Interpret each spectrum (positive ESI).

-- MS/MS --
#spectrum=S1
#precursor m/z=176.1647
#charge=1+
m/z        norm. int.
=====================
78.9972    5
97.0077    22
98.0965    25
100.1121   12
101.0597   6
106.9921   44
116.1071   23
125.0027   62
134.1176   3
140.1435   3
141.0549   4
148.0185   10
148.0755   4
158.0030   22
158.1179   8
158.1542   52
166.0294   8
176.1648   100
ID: Likely formula C9H21NO2 ([M+H]+, ion C9H22NO2+). Elutes at 0.8 min.

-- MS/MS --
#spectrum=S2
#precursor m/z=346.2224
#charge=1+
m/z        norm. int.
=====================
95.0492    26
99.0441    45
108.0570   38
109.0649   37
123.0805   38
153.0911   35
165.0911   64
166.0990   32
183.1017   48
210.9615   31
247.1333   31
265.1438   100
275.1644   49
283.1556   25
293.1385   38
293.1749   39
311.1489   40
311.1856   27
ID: Likely formula C17H28O6 ([M+NH4]+, ion C17H32NO6+). (p = 0.72). Elutes at 4.6 min.
Peak formulas, by exact mass: 95.0492 C6H7O+; 99.0441 C5H7O2+; 108.0570 C7H8O+•; 109.0649 C7H9O+; 153.0911 C9H13O2+ (C8H19NO4 lost); 165.0911 C10H13O2+ (C7H19NO4 lost); 166.0990 C10H14O2+•; 183.1017 C10H15O3+ (C7H17NO3 lost); 247.1333 C15H19O3+ (C2H13NO3 lost); 265.1438 C15H21O4+ (C2H11NO2 lost); 275.1644 C17H23O3+ (H9NO3 lost); 293.1749 C17H25O4+ (2 H2O + NH3 lost); 311.1856 C17H27O5+ (H2O + NH3 lost)

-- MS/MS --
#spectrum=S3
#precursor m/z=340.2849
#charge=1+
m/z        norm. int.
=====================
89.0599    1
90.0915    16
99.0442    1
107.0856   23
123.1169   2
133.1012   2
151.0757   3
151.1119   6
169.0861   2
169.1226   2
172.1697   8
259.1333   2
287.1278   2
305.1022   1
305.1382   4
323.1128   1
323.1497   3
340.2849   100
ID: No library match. Ranked ion formulas (unconfirmed): C20H38NO3+ 0.55. Top candidate: [M+H]+ of C20H37NO3. If C20H38NO3+: fragment formulas: 172.1697 C10H22NO+, 169.1226 C10H17O2+, 169.0861 C9H13O3+, 151.1119 C10H15O+, 151.0757 C9H11O2+, 123.1169 C9H15+, 107.0856 C8H11+, 99.0442 C5H7O2+, 90.0915 C4H12NO+. Elutes at 4.9 min.

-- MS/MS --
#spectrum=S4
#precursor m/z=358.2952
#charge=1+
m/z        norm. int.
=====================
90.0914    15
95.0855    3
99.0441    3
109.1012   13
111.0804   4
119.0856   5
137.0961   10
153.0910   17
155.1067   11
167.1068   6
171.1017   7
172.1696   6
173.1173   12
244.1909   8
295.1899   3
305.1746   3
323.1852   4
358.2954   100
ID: Best ion formula, uncertain: C20H40NO4+. (p = 0.52). Elutes at 6.4 min.
Peak formulas, by exact mass: 90.0914 C4H12NO+; 95.0855 C7H11+; 99.0441 C5H7O2+; 109.1012 C8H13+; 111.0804 C7H11O+; 119.0856 C9H11+; 137.0961 C9H13O+; 153.0910 C9H13O2+; 155.1067 C9H15O2+; 167.1068 C10H15O2+ (C10H25NO2 lost); 171.1017 C9H15O3+ (C11H25NO lost); 172.1696 C10H22NO+ (C10H18O3 lost); 173.1173 C9H17O3+ (C11H23NO lost); 244.1909 C13H26NO3+ (C7H14O lost); 358.2954 precursor

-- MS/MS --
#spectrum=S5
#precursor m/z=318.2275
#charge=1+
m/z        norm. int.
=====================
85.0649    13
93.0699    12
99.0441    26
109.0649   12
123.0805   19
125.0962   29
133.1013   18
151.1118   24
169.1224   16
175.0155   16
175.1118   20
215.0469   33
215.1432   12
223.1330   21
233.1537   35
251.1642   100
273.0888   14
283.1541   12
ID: Likely formula C16H28O5 ([M+NH4]+, ion C16H32NO5+). (p = 0.89). Elutes at 6.9 min.
Peak formulas, by exact mass: 85.0649 C5H9O+; 93.0699 C7H9+; 99.0441 C5H7O2+; 109.0649 C7H9O+; 125.0962 C8H13O+ (C8H19NO4 lost); 151.1118 C10H15O+ (C6H17NO4 lost); 169.1224 C10H17O2+ (C6H15NO3 lost); 215.1432 C15H19O+ (CH13NO4 lost); 223.1330 C13H19O3+ (C3H13NO2 lost); 233.1537 C15H21O2+ (CH11NO3 lost); 251.1642 C15H23O3+ (CH9NO2 lost)

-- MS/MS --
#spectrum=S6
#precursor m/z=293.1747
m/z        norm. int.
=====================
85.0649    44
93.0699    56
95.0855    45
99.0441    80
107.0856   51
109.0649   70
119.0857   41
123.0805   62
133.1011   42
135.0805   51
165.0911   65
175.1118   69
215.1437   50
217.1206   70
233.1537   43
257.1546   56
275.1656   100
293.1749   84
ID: Composition C17H25O4+; not identified further. (p = 1.00). Elutes at 7.1 min.
Peak formulas, by exact mass: 85.0649 C5H9O+; 93.0699 C7H9+; 95.0855 C7H11+ (C10H14O4 lost); 99.0441 C5H7O2+ (C12H18O2 lost); 107.0856 C8H11+ (C9H14O4 lost); 109.0649 C7H9O+ (C10H16O3 lost); 119.0857 C9H11+ (C8H14O4 lost); 135.0805 C9H11O+ (C8H14O3 lost); 165.0911 C10H13O2+ (C7H12O2 lost); 175.1118 C12H15O+ (C5H10O3 lost); 215.1437 C15H19O+ (C2H6O3 lost); 233.1537 C15H21O2+ (C2H4O2 lost); 257.1546 C17H21O2+ (2 H2O lost); 293.1749 precursor

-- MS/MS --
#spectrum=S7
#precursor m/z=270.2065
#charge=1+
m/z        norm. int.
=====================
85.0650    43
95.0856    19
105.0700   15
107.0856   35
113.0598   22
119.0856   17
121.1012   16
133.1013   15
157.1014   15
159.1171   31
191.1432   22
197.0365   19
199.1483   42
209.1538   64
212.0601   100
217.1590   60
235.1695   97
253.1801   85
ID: Likely formula C15H24O3 ([M+NH4]+, ion C15H28NO3+). (p = 0.98). Elutes at 8.5 min.
Peak formulas, by exact mass: 85.0650 C5H9O+ (C10H19NO2 lost); 95.0856 C7H11+ (C8H17NO3 lost); 105.0700 C8H9+ (C7H19NO3 lost); 107.0856 C8H11+ (C7H17NO3 lost); 113.0598 C6H9O2+ (C9H19NO lost); 119.0856 C9H11+ (C6H17NO3 lost); 157.1014 C12H13+ (C3H15NO3 lost); 159.1171 C12H15+ (C3H13NO3 lost); 191.1432 C13H19O+ (C2H9NO2 lost); 199.1483 C15H19+ (H9NO3 lost); 209.1538 C13H21O2+ (C2H7NO lost); 217.1590 C15H21O+ (2 H2O + NH3 lost); 235.1695 C15H23O2+ (H2O + NH3 lost); 253.1801 C15H25O3+ (NH3 lost)

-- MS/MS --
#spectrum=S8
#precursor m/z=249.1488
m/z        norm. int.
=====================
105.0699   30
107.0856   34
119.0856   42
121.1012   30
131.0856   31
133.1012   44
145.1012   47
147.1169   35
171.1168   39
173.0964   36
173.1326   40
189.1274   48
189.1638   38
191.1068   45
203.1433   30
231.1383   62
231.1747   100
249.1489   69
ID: Likely formula C15H20O3 ([M+H]+, ion C15H21O3+). Likely class: Prenol lipids. (p = 0.91). Elutes at 8.6 min.
Peak formulas, by exact mass: 105.0699 C8H9+ (C7H12O3 lost); 107.0856 C8H11+ (C7H10O3 lost); 119.0856 C9H11+ (C6H10O3 lost); 131.0856 C10H11+ (C5H10O3 lost); 145.1012 C11H13+ (C4H8O3 lost); 147.1169 C11H15+ (C4H6O3 lost); 171.1168 C13H15+ (C2H6O3 lost); 173.0964 C12H13O+ (C3H8O2 lost); 173.1326 C13H17+ (C2H4O3 lost); 189.1274 C13H17O+ (C2H4O2 lost); 191.1068 C12H15O2+ (C3H6O lost); 203.1433 C14H19O+ (CH2O2 lost); 231.1383 C15H19O2+ (H2O lost); 249.1489 precursor

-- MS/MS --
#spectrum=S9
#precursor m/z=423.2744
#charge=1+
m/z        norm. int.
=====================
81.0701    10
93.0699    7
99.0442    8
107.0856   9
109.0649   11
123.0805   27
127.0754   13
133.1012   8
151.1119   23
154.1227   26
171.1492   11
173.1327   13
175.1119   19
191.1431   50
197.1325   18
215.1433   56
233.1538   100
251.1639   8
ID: Likely formula C24H38O6 ([M+H]+, ion C24H39O6+). (p = 0.84). Elutes at 9.3 min.
Peak formulas, by exact mass: 81.0701 C6H9+; 93.0699 C7H9+; 99.0442 C5H7O2+; 107.0856 C8H11+; 109.0649 C7H9O+; 127.0754 C7H11O2+; 151.1119 C10H15O+; 173.1327 C13H17+; 175.1119 C12H15O+; 191.1431 C13H19O+; 197.1325 C15H17+; 215.1433 C15H19O+; 233.1538 C15H21O2+ (C9H18O4 lost); 251.1639 C15H23O3+ (C9H16O3 lost)

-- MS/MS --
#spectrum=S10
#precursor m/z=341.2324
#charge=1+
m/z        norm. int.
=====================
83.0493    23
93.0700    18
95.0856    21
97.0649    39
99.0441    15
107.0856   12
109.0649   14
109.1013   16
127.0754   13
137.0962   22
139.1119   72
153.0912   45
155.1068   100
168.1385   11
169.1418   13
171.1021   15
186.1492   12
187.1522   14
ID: Likely formula C19H32O5 ([M+H]+, ion C19H33O5+). (p = 0.85). Elutes at 9.4 min.
Peak formulas, by exact mass: 83.0493 C5H7O+; 93.0700 C7H9+; 95.0856 C7H11+; 97.0649 C6H9O+; 99.0441 C5H7O2+; 107.0856 C8H11+; 109.0649 C7H9O+; 109.1013 C8H13+; 127.0754 C7H11O2+; 137.0962 C9H13O+; 139.1119 C9H15O+; 153.0912 C9H13O2+ (C10H20O3 lost); 155.1068 C9H15O2+ (C10H18O3 lost); 171.1021 C9H15O3+ (C10H18O2 lost)

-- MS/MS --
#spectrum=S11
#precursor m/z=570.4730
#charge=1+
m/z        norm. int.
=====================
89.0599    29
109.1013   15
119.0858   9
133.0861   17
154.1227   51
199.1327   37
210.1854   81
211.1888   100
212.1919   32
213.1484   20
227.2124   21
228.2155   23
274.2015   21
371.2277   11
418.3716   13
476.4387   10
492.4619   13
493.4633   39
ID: Best ion formula, uncertain: C33H64NO6+. This scan alone may not settle the call. (p = 0.82). Elutes at 12.0 min.
Peak formulas, by exact mass: 109.1013 C8H13+; 119.0858 C9H11+; 154.1227 C9H16NO+; 199.1327 C11H19O3+; 210.1854 C13H24NO+; 213.1484 C12H21O3+; 274.2015 C14H28NO4+; 493.4633 C32H61O3+ (CH3NO3 lost)

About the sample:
Source given for the study: environmental samples
Acquired on: Q Exactive
Study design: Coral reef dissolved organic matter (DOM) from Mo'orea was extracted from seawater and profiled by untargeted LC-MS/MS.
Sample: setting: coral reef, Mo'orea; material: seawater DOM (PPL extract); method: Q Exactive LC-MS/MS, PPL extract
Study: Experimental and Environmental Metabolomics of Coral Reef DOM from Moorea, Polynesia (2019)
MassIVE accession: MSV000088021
